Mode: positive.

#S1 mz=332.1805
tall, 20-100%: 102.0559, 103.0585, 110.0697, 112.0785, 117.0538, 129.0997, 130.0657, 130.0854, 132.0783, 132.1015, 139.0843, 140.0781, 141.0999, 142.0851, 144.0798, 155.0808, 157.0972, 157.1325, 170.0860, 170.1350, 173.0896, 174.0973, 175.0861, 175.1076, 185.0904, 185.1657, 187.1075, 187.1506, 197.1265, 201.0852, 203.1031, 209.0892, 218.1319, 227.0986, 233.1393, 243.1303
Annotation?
Precursor loses C8H13NO5 to 129.0997. Fragments with one fitting formula: 130.0657 C9H8N+, 117.0538 C5H9O3+, 102.0559 C4H8NO2+. Commonly read as 130.0657 (indole methylene), though other structures fit. Observed at 1.0 min.

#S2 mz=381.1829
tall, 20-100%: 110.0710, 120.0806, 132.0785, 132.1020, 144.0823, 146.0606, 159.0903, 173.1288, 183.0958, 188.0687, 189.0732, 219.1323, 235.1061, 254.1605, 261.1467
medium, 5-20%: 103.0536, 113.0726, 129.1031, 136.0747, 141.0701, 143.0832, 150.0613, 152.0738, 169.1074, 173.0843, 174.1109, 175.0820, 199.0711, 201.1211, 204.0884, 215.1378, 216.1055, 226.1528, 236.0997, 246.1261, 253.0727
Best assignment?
Precursor loses C6H10O5 to 219.1323, C6H12O6 to 201.1211. Fragments with one fitting formula: 113.0726 C5H9N2O+. Tentative formulas, best first: C19H29N2O4S+, score 0.12. Observed at 1.1 min.

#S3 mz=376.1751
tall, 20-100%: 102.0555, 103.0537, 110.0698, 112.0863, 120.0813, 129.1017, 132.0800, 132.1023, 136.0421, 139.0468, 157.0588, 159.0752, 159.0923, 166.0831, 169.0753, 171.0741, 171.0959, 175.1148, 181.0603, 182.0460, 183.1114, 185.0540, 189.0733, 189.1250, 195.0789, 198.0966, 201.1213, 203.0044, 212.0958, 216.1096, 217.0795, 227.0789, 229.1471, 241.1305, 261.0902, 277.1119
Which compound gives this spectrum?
Best ion formula, uncertain: C20H26NO6+. This spectrum alone may not be enough to confirm it. Observed at 1.1 min.

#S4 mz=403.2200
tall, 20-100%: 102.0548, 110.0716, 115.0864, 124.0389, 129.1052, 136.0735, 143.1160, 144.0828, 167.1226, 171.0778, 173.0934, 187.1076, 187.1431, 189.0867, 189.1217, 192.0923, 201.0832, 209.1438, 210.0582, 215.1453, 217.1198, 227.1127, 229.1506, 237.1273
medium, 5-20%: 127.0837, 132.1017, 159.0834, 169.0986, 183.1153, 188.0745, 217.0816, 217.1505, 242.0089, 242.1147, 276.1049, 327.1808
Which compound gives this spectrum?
Fragments with one fitting formula: 115.0864 C5H11N2O+, 102.0548 C4H8NO2+. Observed at 1.3 min.

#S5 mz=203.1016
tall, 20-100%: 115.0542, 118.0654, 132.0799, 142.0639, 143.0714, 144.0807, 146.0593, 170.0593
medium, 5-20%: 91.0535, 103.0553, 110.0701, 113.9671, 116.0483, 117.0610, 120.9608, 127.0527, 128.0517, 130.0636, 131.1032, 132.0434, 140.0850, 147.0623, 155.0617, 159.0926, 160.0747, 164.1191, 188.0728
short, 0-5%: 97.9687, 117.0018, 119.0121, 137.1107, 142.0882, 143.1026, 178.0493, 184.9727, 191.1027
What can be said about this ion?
Tentative formulas, best first: C8H15N2O4+, score 0.27. Observed at 1.3 min.

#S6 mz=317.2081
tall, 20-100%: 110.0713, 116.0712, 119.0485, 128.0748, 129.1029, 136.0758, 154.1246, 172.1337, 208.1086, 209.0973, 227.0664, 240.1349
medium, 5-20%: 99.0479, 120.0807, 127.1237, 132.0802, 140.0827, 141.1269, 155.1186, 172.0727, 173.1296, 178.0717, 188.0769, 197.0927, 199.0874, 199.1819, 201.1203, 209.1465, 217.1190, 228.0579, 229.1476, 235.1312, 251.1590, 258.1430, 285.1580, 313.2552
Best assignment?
Fragments with one fitting formula: 154.1246 C9H16NO+, 127.1237 C7H15N2+, 116.0712 C5H10NO2+. Observed at 1.5 min.

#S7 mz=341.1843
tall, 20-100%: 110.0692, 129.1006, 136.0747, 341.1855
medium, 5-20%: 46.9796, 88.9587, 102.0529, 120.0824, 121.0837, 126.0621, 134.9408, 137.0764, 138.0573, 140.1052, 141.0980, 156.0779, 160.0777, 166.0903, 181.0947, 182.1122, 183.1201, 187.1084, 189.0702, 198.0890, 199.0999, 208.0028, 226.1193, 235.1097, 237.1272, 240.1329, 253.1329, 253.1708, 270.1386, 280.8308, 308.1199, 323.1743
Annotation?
Best ion formula, uncertain: C20H25N2O3+. This scan alone may not settle the call. Observed at 1.5 min.

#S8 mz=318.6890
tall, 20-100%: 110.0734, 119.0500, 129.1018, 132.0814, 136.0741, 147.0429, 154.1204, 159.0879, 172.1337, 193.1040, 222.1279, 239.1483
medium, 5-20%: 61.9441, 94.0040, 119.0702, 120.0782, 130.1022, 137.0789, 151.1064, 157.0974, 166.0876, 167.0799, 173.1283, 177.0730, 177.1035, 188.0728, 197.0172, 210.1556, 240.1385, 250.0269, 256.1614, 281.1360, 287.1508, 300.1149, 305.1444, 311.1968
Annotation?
Unassigned. Observed at 1.5 min.

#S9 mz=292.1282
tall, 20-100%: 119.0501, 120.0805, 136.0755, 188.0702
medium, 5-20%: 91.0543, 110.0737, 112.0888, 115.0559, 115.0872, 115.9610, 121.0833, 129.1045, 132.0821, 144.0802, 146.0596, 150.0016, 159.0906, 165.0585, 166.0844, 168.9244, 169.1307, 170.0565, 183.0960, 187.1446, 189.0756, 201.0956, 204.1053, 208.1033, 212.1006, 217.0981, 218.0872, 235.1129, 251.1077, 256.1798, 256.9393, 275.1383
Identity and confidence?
Tentative formulas, best first: C14H18N3O4+, score 0.52. If right, neutral C14H17N3O4, [M+H]+. Under C14H18N3O4+: fragments: 217.0981 C12H13N2O2+, 188.0702 C11H10NO2+, 170.0565 C6H8N3O3+, 159.0906 C10H11N2+, 146.0596 C9H8NO+, 144.0802 C10H10N+, 136.0755 C8H10NO+, 132.0821 C9H10N+, 119.0501 C8H7O+, 115.0872 C5H11N2O+, 115.0559 C9H7+, 91.0543 C7H7+. Observed at 1.7 min.

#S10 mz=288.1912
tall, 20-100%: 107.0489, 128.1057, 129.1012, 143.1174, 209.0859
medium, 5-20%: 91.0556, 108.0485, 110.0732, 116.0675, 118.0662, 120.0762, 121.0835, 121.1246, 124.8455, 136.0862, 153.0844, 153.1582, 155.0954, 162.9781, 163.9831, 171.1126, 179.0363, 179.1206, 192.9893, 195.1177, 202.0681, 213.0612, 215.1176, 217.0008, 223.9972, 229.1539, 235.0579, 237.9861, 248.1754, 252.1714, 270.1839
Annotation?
Precursor loses 2 H2O to 252.1714. Tentative formulas, best first: C13H26N3O4+, score 0.72. If right, neutral C13H25N3O4, [M+H]+. Under C13H26N3O4+: assigned ions: 270.1839 C13H24N3O3+, 252.1714 C13H22N3O2+, 229.1539 C11H21N2O3+, 171.1126 C8H15N2O2+, 143.1174 C7H15N2O+, 136.0862 C7H10N3+, 129.1012 C6H13N2O+, 128.1057 C7H14NO+, 118.0662 C8H8N+, 107.0489 C7H7O+, 91.0556 C7H7+. Observed at 2.0 min.

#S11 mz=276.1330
tall, 20-100%: 118.0630, 132.0807 [C9H10N+], 144.0794 [C10H10N+], 146.0597 [C9H8NO+], 156.0784, 159.0898, 170.0588 [C11H8NO+], 188.0694 [C11H10NO2+ loss of C3H8N2O], 189.0730
medium, 5-20%: 110.0707 [C5H8N3+], 112.0844, 113.0662, 118.0938, 119.0856 [C9H11+], 120.0803, 121.0902, 122.0664, 127.0410, 130.0639 [C9H8N+], 135.1138, 137.8213, 145.0815, 149.0043, 150.0596, 155.1201, 173.1377, 188.1871, 193.1218 [C12H17O2+ loss of C2HN3O], 200.0556, 212.0555, 215.9841, 229.0259, 245.1223, 258.1071, 269.1242, 274.1188
Identity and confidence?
Best ion formula, uncertain: C14H18N3O3+. Confidence 0.59. Observed at 2.0 min.
Chance of each structure for C14H17N3O3 [M+H]+: Alanyl-tryptophan, CC(N)C(=O)NC(Cc1c[nH]c2ccccc12)C(=O)O (0.40); something else (0.60)

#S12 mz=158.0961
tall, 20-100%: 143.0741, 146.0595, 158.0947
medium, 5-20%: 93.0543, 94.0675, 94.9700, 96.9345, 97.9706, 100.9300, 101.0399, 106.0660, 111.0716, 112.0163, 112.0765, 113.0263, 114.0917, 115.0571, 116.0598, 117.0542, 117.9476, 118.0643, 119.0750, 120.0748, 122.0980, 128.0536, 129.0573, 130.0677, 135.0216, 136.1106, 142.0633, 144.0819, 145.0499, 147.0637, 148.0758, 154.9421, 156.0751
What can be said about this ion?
Composition C11H12N+; not identified further. This scan alone may not settle the call. Some main peaks are unassigned, so the spectrum may be mixed. Observed at 2.1 min.

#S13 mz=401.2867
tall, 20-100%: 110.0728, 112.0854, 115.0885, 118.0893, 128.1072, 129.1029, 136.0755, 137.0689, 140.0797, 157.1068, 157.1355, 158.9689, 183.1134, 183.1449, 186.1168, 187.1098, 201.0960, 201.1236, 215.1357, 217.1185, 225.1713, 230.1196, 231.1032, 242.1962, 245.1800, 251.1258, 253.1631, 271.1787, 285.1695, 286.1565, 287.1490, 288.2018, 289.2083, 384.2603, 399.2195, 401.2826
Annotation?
Precursor loses NH3 to 384.2603. Fragments with one fitting formula: 157.1355 C8H17N2O+, 115.0885 C5H11N2O+. Tentative formulas, best first: C18H37N6O4+, score 0.22. Observed at 2.2 min.

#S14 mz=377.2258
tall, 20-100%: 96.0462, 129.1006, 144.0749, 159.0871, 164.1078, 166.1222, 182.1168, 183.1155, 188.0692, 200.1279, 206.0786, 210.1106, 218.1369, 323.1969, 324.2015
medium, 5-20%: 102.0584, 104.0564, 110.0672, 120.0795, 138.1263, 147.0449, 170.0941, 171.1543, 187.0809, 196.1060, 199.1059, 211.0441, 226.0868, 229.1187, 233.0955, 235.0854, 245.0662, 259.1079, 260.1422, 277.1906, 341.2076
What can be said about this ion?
Precursor loses 2 H2O to 341.2076, 3 H2O to 323.1969. Fragments with one fitting formula: 96.0462 C5H6NO+. Observed at 2.3 min.

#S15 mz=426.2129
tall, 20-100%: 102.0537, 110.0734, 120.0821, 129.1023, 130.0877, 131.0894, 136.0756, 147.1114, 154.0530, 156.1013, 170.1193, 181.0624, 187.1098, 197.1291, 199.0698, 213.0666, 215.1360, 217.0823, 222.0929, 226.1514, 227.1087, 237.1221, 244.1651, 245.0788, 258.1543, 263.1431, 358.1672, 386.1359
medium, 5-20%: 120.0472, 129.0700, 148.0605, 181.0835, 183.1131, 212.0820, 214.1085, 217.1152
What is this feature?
Fragments with one fitting formula: 147.1114 C6H15N2O2+, 102.0537 C4H8NO2+. Tentative formulas, best first: C22H28N5O4+, score 0.13. Observed at 2.5 min.

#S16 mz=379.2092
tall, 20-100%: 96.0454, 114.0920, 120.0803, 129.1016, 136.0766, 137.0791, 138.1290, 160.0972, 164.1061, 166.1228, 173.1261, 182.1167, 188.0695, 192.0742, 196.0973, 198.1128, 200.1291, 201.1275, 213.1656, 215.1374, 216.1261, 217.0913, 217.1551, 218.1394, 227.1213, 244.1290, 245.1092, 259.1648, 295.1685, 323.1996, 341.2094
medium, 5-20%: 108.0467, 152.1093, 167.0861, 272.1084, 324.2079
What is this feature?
Precursor loses C6H10O5 to 217.1551. Fragments with one fitting formula: 138.1290 C9H16N+. Observed at 2.7 min.

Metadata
Organism: Homo sapiens
Acquired on: maXis
Study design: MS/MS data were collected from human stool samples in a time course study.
Method: maXis instrument, MS/MS
Material: stool
Project: Human Stool Study from Human Stool
Repository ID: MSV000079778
